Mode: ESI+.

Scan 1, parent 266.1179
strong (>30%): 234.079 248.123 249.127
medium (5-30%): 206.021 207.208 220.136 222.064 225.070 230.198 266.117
Ion formula C17H16NO2+; adduct and structure open. This scan alone may not settle the call. Some main peaks are unassigned, so the spectrum may be mixed. Retention 448 s.

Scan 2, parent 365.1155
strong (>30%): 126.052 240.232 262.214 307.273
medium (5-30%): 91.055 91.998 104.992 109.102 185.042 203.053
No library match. Formula: undetermined. Low-mass fragments fit 109.102 C8H13+, 91.055 C7H7+. Retention 449 s.

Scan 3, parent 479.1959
strong (>30%): 181.026 [C5H10O5P+] 313.120 [C15H22O5P+ loss of C6H15O3P] 369.182 [C19H30O5P+ loss of C2H7O3P] 423.133 [C17H29O8P2+ loss of C4H8] 479.196 [precursor]
medium (5-30%): 111.021 [C2H8O3P+] 163.052 [C6H12O3P+] 179.047 [C6H12O4P+] 193.062 [C7H14O4P+] 283.109 [C14H20O4P+ loss of C7H17O4P]
Tentative composition C21H37O8P2+. Retention 465 s.

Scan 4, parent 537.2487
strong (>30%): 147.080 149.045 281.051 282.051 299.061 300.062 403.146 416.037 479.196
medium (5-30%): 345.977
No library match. Formula: undetermined. Low-mass fragments fit 149.045 C5H9O5+. Retention 471 s.

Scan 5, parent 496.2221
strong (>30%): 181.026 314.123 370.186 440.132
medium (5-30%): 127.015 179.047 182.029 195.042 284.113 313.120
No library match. Ranked ion formulas (unconfirmed): C21H40NO8P2+ 0.12. Retention 483 s.

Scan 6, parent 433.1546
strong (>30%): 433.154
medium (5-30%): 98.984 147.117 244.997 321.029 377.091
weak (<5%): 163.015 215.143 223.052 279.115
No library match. Ranked ion formulas (unconfirmed): C24H27NaO4P+ 0.09. Losses from the precursor: C4H8 to 377.091. Low-mass fragments fit 147.117 C11H15+. Retention 487 s.

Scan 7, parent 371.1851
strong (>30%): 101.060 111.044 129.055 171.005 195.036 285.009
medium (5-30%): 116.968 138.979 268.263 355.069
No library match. Formula: undetermined. Low-mass fragments fit 129.055 C6H9O3+, 111.044 C6H7O2+, 101.060 C5H9O2+. Retention 490 s.

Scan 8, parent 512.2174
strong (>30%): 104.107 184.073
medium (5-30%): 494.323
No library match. Ranked ion formulas (unconfirmed): C21H40NO9P2+ 0.51. If C21H40NO9P2+: main product ions: 184.073 C5H15NO4P+, 104.107 C5H14NO+. Retention 497 s.

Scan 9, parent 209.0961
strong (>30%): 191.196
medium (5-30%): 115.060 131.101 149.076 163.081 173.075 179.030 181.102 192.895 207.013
Ion formula C15H13O+; adduct and structure open. This scan alone may not settle the call. Some main peaks are unassigned, so the spectrum may be mixed. Retention 500 s.

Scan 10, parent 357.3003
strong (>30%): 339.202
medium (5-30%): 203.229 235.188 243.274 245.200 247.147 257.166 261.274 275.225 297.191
Ion formula C21H41O4+; adduct and structure open. This scan alone may not settle the call. Some main peaks are unassigned, so the spectrum may be mixed. Retention 505 s.

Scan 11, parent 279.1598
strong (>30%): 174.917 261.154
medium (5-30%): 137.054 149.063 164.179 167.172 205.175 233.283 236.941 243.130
Tentative composition C16H23O4+. This scan alone may not settle the call. Some main peaks are unassigned, so the spectrum may be mixed. Retention 509 s.

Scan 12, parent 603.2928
strong (>30%): 155.010 [C3H8O5P+] 269.226 [C20H29+] 287.237 [C20H31O+]
medium (5-30%): 95.086 [C7H11+] 189.164 [C14H21+] 203.179 [C15H23+] 259.243 [C19H31+] 317.063 [C9H18O10P+] 361.274 [C23H37O3+] 441.240 [C23H38O6P+ loss of C6H10O5]
Tentative composition C29H48O11P+. Retention 512 s.

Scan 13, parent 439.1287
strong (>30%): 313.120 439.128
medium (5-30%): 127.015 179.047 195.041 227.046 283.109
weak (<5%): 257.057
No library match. Ranked ion formulas (unconfirmed): C17H29O9P2+ 0.56; C22H25NaO6P+ 0.31. The first would be C17H28O9P2 as [M+H]+. If C17H29O9P2+: assigned ions: 313.120 C15H22O5P+, 283.109 C14H20O4P+, 257.057 C11H14O5P+, 227.046 C10H12O4P+, 195.041 C6H12O5P+, 179.047 C6H12O4P+, 127.015 C2H8O4P+. Retention 515 s.

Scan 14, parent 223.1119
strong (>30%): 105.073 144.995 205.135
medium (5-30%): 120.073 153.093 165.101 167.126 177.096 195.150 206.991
Ion formula C16H15O+; adduct and structure open. This scan alone may not settle the call. Some main peaks are unassigned, so the spectrum may be mixed. Retention 520 s.

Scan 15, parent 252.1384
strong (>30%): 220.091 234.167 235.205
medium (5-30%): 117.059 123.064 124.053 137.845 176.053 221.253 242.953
Ion formula C17H18NO+; adduct and structure open. This scan alone may not settle the call. Some main peaks are unassigned, so the spectrum may be mixed. Retention 524 s.

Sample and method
Source: Homo sapiens
Mass spectrometer: LTQ Orbitrap Velos
Extract: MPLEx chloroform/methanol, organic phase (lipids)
Strain: Calu-3
Method: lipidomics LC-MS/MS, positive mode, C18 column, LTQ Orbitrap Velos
Material: cultured lung cells, lipid extract
Treatment: mock infection
Time: 36 h
Title: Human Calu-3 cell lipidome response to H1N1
Tags: omics, lipidomics, H7N9
